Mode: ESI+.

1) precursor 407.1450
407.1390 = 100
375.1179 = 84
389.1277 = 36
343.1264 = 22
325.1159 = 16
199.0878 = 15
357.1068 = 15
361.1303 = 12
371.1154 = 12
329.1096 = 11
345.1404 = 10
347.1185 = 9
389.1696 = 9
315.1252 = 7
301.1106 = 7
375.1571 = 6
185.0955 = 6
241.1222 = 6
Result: No formula scored well. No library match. RT 4.0 min.

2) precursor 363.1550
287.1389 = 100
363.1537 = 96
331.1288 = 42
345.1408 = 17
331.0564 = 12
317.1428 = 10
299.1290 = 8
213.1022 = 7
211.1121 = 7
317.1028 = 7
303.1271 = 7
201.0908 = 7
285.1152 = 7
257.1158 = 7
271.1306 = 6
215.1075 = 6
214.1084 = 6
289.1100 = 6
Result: Neutral losses: CH4O to 331.1288. No formula scored well. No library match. RT 4.0 min.

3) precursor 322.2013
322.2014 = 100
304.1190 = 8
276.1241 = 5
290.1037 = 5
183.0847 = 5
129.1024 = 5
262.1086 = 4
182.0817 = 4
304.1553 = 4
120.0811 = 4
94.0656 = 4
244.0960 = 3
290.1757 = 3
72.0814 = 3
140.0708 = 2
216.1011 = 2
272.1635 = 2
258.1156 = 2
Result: Best ion formula, uncertain: C18H28NO4+. RT 4.0 min.

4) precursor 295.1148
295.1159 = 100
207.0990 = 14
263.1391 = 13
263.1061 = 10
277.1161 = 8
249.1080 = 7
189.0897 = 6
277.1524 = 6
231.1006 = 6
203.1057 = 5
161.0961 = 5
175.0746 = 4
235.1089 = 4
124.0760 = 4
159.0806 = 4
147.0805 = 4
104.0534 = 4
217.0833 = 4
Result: Neutral losses: CH2O2 + H2O to 231.1006. By mass alone: 159.0806 C11H11O+, 124.0760 C7H10NO+. No formula scored well. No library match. RT 4.0 min.

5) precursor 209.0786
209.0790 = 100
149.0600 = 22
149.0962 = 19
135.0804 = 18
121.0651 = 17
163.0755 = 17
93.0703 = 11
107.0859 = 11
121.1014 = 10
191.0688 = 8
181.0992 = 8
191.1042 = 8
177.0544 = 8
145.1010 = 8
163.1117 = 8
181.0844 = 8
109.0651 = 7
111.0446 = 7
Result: Best ion formula, uncertain: C9H14NaO4+. RT 4.0 min.
Fragment ions: 93.0703: C7H9+ loss of C2H5NaO4 | 107.0859: C8H11+ loss of CH3NaO4 | 109.0651: C7H9O+ loss of C2H5NaO3 | 111.0446: C6H7O2+ loss of C3H7NaO2 | 121.0651: C8H9O+ loss of CH5NaO3 | 135.0804: C9H11O+ loss of H3NaO3 | 149.0600: C9H9O2+ loss of H5NaO2 | 181.0844: C8H14NaO3+ loss of CO | 191.0688: C9H12NaO3+ loss of H2O | 209.0790: C9H14NaO4+ precursor

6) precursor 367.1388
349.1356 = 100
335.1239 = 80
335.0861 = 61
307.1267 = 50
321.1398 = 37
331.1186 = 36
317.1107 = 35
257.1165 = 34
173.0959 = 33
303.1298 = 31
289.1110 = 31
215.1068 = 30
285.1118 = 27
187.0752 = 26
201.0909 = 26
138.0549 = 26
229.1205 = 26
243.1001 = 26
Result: Neutral losses: 2 H2O to 331.1186, C6H12O6 to 187.0752. By mass alone: 138.0549 C7H8NO2+. No formula scored well. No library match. RT 4.1 min.

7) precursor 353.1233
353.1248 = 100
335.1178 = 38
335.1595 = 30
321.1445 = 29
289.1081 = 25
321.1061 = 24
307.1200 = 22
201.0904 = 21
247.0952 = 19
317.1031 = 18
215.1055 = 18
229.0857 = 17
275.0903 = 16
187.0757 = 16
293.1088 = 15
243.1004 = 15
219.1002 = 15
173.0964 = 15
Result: Best ion formula, uncertain: C17H21O8+. RT 4.1 min.

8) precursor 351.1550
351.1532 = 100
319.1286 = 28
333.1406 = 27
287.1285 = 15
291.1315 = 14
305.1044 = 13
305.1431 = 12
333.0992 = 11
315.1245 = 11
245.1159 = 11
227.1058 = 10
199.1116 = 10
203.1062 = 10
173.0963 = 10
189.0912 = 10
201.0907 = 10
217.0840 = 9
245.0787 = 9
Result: Neutral losses: CH4O to 319.1286. No formula scored well. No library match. RT 4.1 min.

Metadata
Source given for the study: dissolved organic matter
Acquired on: Q Exactive Plus
Preparation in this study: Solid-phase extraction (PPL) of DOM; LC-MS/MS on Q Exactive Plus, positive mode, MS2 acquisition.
Material: dissolved organic matter, PPL extract
Title: NIOZ data for DOM interlaboratory study
MassIVE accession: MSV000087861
